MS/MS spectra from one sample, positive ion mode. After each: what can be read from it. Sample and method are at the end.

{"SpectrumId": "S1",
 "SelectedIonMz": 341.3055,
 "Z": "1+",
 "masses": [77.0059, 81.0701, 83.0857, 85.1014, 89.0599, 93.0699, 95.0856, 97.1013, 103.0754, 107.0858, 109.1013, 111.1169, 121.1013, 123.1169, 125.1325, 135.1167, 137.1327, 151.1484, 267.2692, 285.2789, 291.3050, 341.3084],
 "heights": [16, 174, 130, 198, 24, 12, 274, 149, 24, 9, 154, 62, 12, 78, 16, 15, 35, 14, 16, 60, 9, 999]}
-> Small ions: 123.1169 C9H15+, 111.1169 C8H15+, 109.1013 C8H13+, 97.1013 C7H13+, 95.0856 C7H11+, 85.1014 C6H13+, 83.0857 C6H11+, 81.0701 C6H9+. Tentative formulas, best first: C21H41O3+ 0.84. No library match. It comes off at 6.8 min.

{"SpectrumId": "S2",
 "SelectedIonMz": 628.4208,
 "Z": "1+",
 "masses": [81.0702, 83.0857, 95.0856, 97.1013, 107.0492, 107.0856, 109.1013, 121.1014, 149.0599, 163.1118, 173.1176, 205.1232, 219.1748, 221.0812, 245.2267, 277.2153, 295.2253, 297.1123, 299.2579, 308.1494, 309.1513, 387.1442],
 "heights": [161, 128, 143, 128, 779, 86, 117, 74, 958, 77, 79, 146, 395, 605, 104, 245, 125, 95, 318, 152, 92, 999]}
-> Tentative composition C37H58NO7+. (p = 0.74). It comes off at 6.9 min.
Ranked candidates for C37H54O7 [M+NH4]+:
- CC(C)(C)c1cc(CCC(=O)OCC(=O)COC(=O)CCc2cc(C(C)(C)C)c(O)c(C(C)(C)C)c2)cc(C(C)(C)C)c1O (in silico), p=0.14
- CC(C)(C)c1cc(CCC(=O)OCCC(=O)OC(=O)CCc2cc(C(C)(C)C)c(O)c(C(C)(C)C)c2)cc(C(C)(C)C)c1O (in silico), p=0.04
- not listed, p=0.82

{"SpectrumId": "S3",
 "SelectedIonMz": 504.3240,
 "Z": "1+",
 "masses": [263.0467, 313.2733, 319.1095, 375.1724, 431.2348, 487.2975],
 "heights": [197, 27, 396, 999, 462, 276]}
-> Precursor loses NH3 to 487.2975. [M+NH4]+ of C29H43O4P; best candidate, uncertain: CC(C)(C)c1cc2c(c(C(C)(C)C)c1)OP(=O)(O)Oc1c(cc(C(C)(C)C)cc1C(C)(C)C)C2. (p = 0.63). It comes off at 6.9 min.
Ranked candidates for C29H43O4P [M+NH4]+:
- CC(C)(C)c1cc2c(c(C(C)(C)C)c1)OP(=O)(O)Oc1c(cc(C(C)(C)C)cc1C(C)(C)C)C2, p=0.63
- not listed, p=0.37

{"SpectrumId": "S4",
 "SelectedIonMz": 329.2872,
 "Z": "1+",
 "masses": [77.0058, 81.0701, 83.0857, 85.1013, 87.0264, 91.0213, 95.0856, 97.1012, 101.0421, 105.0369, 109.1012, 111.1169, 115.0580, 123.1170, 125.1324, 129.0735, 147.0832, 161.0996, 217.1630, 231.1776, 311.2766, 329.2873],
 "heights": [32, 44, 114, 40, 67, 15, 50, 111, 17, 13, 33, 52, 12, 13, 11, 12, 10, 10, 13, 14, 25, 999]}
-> Precursor loses H2O to 311.2766. C20H41OS+; most likely C20H40OS as [M+H]+. No structure assigned. (p = 0.75). It comes off at 6.9 min.

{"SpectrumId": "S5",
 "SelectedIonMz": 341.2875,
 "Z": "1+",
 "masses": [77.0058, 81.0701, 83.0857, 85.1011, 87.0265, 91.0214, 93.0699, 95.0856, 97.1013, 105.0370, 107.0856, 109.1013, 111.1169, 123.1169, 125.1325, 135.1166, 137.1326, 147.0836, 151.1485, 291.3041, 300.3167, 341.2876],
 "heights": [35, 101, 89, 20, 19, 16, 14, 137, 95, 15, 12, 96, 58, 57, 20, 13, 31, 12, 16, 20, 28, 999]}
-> Small ions: 137.1326 C10H17+, 123.1169 C9H15+, 111.1169 C8H15+, 109.1013 C8H13+, 97.1013 C7H13+, 95.0856 C7H11+, 83.0857 C6H11+, 81.0701 C6H9+. Tentative formulas, best first: C21H41OS+ 0.15. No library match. It comes off at 6.9 min.

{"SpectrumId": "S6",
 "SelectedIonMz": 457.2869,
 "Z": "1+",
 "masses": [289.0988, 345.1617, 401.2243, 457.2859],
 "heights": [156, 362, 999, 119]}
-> Precursor loses C4H8 to 401.2243. C28H42O3P+; most likely C28H41O3P as [M+H]+. No structure assigned. (p = 0.71). It comes off at 7.0 min.
Ranked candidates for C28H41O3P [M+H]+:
- CC(C)(C)c1cc(C(C)(C)C)c2op(O)oc3c(C(C)(C)C)cc(C(C)(C)C)cc3c2c1, p=0.27
- not listed, p=0.73

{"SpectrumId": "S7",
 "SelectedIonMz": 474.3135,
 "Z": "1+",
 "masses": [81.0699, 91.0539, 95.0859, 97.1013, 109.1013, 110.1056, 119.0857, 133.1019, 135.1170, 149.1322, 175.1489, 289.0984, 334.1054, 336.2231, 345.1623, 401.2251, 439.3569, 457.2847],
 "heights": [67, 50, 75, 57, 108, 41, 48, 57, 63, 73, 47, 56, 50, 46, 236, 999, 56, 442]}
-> Tentative composition C28H45NO3P+. A better scan would help confirm this. (p = 0.66). It comes off at 7.0 min.

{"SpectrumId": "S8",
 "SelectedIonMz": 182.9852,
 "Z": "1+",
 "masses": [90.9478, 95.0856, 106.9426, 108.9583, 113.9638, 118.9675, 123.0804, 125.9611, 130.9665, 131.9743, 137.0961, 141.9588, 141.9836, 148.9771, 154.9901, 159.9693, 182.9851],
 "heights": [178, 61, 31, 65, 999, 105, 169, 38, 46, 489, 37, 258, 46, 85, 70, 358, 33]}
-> Likely iron adduct ion: FeC5H7N2O2+. A better scan would help confirm this. (p = 0.89). It comes off at 7.0 min.

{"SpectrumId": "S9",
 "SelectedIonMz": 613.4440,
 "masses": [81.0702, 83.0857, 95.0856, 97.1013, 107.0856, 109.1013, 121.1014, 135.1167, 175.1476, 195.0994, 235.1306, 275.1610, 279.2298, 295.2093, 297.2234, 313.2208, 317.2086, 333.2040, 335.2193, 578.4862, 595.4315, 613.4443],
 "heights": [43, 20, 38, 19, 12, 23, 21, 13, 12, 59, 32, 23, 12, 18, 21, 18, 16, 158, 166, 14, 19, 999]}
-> Tentative composition C36H62NaO6+. A better scan would help confirm this. (p = 0.80). It comes off at 7.1 min.

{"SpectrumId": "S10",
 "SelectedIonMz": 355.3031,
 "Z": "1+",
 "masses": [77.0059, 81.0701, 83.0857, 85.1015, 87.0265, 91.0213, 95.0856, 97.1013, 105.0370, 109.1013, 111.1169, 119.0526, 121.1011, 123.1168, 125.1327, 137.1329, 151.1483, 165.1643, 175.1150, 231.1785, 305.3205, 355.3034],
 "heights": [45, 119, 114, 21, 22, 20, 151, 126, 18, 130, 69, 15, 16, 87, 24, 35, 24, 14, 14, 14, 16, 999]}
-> Small ions: 137.1329 C10H17+, 123.1168 C9H15+, 111.1169 C8H15+, 109.1013 C8H13+, 97.1013 C7H13+, 95.0856 C7H11+, 83.0857 C6H11+, 81.0701 C6H9+. Tentative formulas, best first: C22H43OS+ 0.20. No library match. It comes off at 7.1 min.

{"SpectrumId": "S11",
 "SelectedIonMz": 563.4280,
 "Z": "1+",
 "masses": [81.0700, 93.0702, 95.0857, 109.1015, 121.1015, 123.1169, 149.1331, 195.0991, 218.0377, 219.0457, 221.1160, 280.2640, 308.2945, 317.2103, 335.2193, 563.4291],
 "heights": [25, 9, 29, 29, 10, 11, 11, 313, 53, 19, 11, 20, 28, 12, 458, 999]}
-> Small ions: 109.1015 C8H13+, 95.0857 C7H11+, 81.0700 C6H9+. No formula scored well. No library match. It comes off at 7.1 min.

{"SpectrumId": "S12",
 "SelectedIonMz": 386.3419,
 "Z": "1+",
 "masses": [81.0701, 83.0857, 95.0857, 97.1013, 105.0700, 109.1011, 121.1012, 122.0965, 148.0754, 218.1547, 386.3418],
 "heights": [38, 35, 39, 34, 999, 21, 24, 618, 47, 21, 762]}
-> A weak lead: FA 18:1 amide of phenethylamine, C26H43NO, [M+H]+. (p = 0.54). It comes off at 7.1 min.

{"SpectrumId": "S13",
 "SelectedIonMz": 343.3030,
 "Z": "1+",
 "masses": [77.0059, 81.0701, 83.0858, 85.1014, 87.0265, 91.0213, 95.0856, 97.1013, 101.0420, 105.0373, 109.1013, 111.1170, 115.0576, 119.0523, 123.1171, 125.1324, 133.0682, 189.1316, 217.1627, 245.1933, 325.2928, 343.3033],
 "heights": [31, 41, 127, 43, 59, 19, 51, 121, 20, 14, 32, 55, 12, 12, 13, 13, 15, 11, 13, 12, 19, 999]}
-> Precursor loses H2O to 325.2928. Small ions: 123.1171 C9H15+, 111.1170 C8H15+, 109.1013 C8H13+, 97.1013 C7H13+, 95.0856 C7H11+, 85.1014 C6H13+, 83.0858 C6H11+, 81.0701 C6H9+. Tentative formulas, best first: C21H43OS+ 0.47. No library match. It comes off at 7.2 min.

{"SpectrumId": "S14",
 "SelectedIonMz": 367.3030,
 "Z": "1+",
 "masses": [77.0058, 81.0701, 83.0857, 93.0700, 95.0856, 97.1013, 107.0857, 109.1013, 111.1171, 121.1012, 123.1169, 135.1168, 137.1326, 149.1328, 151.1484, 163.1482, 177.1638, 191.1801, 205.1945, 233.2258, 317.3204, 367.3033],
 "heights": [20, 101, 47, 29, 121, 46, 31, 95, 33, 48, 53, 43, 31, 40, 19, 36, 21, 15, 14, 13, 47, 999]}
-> Small ions: 135.1168 C10H15+, 123.1169 C9H15+, 121.1012 C9H13+, 109.1013 C8H13+, 97.1013 C7H13+, 95.0856 C7H11+, 83.0857 C6H11+, 81.0701 C6H9+. Tentative formulas, best first: C23H43OS+ 0.48. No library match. It comes off at 7.2 min.

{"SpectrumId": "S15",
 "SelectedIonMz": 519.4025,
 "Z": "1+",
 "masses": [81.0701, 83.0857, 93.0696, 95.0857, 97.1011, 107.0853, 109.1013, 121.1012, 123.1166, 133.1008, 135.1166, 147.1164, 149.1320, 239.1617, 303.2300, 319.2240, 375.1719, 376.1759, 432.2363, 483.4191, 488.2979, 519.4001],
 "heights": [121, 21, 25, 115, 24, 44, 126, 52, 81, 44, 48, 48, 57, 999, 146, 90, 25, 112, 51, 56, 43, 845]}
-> Tentative composition C30H56NaO5+. Another ion of the same compound would help confirm this. (p = 0.68). It comes off at 7.2 min.

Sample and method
Organism: Homo sapiens
Instrument: Q Exactive
This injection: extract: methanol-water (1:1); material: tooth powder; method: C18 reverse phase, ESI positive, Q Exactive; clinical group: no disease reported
Study: phase2 1000 teeth
